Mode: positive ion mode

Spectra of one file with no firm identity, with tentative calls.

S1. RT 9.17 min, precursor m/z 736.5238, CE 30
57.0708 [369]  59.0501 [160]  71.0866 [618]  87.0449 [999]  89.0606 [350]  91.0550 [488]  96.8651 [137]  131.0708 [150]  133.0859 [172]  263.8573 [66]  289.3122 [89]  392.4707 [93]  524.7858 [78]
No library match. No confident formula. By mass alone: 131.0708 C6H11O3+, 91.0550 C7H7+, 89.0606 C4H9O2+, 87.0449 C4H7O2+, 59.0501 C3H7O+. Possible markers: 91.0550 (benzyl or tropylium), 89.0606 (polyethylene glycol unit).

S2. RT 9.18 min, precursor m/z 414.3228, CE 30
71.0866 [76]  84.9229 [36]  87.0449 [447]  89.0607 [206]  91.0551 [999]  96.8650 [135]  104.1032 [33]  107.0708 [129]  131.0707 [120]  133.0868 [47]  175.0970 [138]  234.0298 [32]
Ion formula probably C23H44NO5+. (p = 0.79).
Fragment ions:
175.0970: C8H15O4+
131.0707: C6H11O3+
107.0708: C4H11O3+
91.0551: C7H7+
87.0449: C4H7O2+
71.0866: C5H11+

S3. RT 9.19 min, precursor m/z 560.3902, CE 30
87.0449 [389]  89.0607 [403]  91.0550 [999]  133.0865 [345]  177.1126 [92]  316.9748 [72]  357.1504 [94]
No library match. No confident formula. By mass alone: 133.0865 C6H13O3+, 91.0550 C7H7+, 89.0607 C4H9O2+, 87.0449 C4H7O2+. Possible markers: 133.0865 (polyethylene glycol unit), 91.0550 (benzyl or tropylium), 89.0607 (polyethylene glycol unit).

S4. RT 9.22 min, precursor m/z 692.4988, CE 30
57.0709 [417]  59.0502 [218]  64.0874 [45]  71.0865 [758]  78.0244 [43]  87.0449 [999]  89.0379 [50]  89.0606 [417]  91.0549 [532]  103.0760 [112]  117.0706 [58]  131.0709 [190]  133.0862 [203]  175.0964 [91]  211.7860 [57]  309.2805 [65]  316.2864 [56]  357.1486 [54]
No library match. No confident formula. By mass alone: 131.0709 C6H11O3+, 117.0706 C9H9+, 103.0760 C5H11O2+, 91.0549 C7H7+, 89.0606 C4H9O2+, 87.0449 C4H7O2+, 71.0865 C5H11+. Possible markers: 91.0549 (benzyl or tropylium), 89.0606 (polyethylene glycol unit).

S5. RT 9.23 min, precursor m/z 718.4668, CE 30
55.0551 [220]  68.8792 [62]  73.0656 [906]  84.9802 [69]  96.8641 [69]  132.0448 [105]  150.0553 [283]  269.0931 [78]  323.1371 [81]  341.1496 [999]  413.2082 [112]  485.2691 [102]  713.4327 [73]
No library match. No confident formula. By mass alone: 73.0656 C4H9O+, 55.0551 C4H7+.

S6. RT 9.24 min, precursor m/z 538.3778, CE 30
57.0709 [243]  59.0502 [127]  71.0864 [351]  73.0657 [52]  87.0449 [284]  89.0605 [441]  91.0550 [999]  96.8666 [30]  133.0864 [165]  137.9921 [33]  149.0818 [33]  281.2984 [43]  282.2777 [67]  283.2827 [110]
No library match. Candidate ion formulas, none certain: C27H56NO7S+, score 0.22. By mass alone: 133.0864 C6H13O3+, 91.0550 C7H7+, 89.0605 C4H9O2+, 87.0449 C4H7O2+, 73.0657 C4H9O+, 71.0864 C5H11+. Possible markers: 133.0864 (polyethylene glycol unit), 91.0550 (benzyl or tropylium), 89.0605 (polyethylene glycol unit).

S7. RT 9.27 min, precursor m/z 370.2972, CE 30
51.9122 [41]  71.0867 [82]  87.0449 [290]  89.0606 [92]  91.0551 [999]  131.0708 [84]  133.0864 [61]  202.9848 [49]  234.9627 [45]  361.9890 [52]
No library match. Candidate ion formulas, none certain: C21H40NO4+, score 0.57. If C21H40NO4+: peaks explained: 131.0708 C6H11O3+, 91.0551 C7H7+, 87.0449 C4H7O2+, 71.0867 C5H11+.

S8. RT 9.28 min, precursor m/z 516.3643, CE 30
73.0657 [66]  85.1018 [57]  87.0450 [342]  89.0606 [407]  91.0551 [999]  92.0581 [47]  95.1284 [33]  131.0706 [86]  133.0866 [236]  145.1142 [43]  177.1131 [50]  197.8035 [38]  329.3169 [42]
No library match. No confident formula. By mass alone: 133.0866 C6H13O3+, 131.0706 C6H11O3+, 91.0551 C7H7+, 89.0606 C4H9O2+, 87.0450 C4H7O2+, 85.1018 C6H13+, 73.0657 C4H9O+. Possible markers: 133.0866 (polyethylene glycol unit), 91.0551 (benzyl or tropylium), 89.0606 (polyethylene glycol unit).

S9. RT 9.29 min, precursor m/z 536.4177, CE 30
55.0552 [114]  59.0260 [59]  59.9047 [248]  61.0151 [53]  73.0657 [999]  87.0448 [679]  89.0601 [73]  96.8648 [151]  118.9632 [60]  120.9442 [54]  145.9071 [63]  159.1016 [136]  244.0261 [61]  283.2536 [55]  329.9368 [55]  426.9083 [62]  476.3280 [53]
Ion formula probably C28H58NO8+. (p = 0.61).
Fragment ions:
159.1016: C8H15O3+
87.0448: C4H7O2+
73.0657: C4H9O+
55.0552: C4H7+
Possible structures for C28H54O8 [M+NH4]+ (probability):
bis[2-(2-butoxyethoxy)ethyl] dodecanedioate, CCCCOCCOCCOC(=O)CCCCCCCCCCC(=O)OCCOCCOCCCC, p=0.13
other, p=0.87

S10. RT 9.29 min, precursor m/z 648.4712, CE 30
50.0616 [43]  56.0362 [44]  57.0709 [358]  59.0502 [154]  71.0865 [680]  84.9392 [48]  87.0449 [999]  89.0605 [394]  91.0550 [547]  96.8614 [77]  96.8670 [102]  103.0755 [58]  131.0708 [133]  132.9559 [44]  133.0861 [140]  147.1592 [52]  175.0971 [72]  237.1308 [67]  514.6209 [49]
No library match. Candidate ion formulas, none certain: C34H66NO10+, score 0.27. By mass alone: 131.0708 C6H11O3+, 103.0755 C5H11O2+, 91.0550 C7H7+, 89.0605 C4H9O2+, 87.0449 C4H7O2+, 71.0865 C5H11+. Possible markers: 91.0550 (benzyl or tropylium), 89.0605 (polyethylene glycol unit).

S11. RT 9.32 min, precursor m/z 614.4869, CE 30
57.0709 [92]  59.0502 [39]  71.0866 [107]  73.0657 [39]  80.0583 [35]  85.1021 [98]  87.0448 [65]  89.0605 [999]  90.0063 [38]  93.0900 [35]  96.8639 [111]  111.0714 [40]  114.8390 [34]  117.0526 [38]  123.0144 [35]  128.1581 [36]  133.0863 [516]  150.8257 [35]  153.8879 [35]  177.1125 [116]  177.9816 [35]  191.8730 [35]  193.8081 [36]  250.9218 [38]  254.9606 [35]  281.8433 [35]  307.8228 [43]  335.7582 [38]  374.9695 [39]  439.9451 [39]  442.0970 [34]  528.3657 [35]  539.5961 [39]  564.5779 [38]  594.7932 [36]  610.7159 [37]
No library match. No confident formula. By mass alone: 133.0863 C6H13O3+, 89.0605 C4H9O2+, 87.0448 C4H7O2+, 85.1021 C6H13+. Possible markers: 133.0863 (polyethylene glycol unit), 89.0605 (polyethylene glycol unit).

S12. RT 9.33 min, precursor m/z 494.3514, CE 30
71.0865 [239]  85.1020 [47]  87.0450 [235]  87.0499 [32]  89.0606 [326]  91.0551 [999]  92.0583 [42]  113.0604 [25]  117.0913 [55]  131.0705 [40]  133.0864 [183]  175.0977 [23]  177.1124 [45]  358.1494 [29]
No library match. No confident formula. By mass alone: 133.0864 C6H13O3+, 117.0913 C6H13O2+, 91.0551 C7H7+, 89.0606 C4H9O2+, 87.0450 C4H7O2+, 71.0865 C5H11+. Possible markers: 133.0864 (polyethylene glycol unit), 91.0551 (benzyl or tropylium), 89.0606 (polyethylene glycol unit).

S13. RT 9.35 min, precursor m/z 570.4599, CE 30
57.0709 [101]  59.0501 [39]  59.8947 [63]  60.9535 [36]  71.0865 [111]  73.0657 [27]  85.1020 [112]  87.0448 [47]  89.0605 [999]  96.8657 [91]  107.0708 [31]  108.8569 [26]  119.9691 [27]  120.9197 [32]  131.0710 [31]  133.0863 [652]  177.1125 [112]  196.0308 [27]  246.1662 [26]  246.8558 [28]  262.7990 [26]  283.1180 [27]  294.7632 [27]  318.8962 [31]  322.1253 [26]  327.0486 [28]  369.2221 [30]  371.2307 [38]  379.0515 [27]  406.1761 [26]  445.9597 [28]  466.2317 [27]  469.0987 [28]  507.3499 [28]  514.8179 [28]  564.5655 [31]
Likely formula C29H60O9 ([M+NH4]+, ion C29H64NO9+). (p = 0.94).
Fragment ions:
177.1125: C8H17O4+
133.0863: C6H13O3+
89.0605: C4H9O2+
87.0448: C4H7O2+
85.1020: C6H13+
71.0865: C5H11+
57.0709: C4H9+
Possible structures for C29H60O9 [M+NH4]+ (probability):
CCCCCCCCCCCCCOCCOCCOCCOCCOCCOCCOCCOCCO, p=0.22
CCCCCCCCCCCC(C)OCCOCCOCCOCCOCCOCCOCCOCCO, p=0.15
other, p=0.63

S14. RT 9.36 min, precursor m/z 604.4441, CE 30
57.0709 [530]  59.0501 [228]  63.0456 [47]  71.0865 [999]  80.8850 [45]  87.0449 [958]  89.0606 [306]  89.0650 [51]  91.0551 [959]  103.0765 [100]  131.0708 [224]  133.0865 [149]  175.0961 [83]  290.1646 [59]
Likely formula C32H58O9 ([M+NH4]+, ion C32H62NO9+). (p = 0.75).
Fragment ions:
131.0708: C6H11O3+
103.0765: C5H11O2+
91.0551: C7H7+
87.0449: C4H7O2+
71.0865: C5H11+
59.0501: C3H7O+
57.0709: C4H9+
Possible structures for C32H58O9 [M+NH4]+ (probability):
CCCCCCCCCc1ccc(OCCOCCOCCOCCOCCOCCOCCOCCOC)cc1, p=0.53
other, p=0.47

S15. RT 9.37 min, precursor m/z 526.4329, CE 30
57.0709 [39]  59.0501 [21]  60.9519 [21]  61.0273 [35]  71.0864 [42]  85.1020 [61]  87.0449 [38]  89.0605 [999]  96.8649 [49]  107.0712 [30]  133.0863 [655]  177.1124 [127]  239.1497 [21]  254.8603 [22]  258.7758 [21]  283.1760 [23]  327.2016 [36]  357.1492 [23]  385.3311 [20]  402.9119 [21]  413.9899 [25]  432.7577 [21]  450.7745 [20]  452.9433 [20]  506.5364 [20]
Tentatively CCCCCCCCCCCCCOCCOCCOCCOCCOCCOCCOCCO or a related isomer (C27H56O8, [M+NH4]+). (p = 0.66).
Fragment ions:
85.1020: C6H13+
71.0864: C5H11+
Possible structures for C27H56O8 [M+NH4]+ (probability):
CCCCCCCCCCCCCOCCOCCOCCOCCOCCOCCOCCO, p=0.66
CC(C)CCCCCCCCCCOCCOCCOCCOCCOCCOCCOCCO, p=0.04
other, p=0.30

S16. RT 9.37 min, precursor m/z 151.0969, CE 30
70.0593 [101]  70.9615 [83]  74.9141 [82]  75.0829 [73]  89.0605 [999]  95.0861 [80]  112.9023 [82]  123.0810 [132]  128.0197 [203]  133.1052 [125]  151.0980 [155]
[M+H]+ of C6H14O4; best candidate, uncertain: Triethylene glycol, OCCOCCOCCO. The call may need more than this one scan. (p = 0.54).
Fragment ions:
151.0980: C6H15O4+ (precursor)
89.0605: C4H9O2+ (C2H6O2 lost)
Possible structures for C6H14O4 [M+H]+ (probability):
Triethylene glycol, OCCOCCOCCO, p=0.54
other, p=0.46
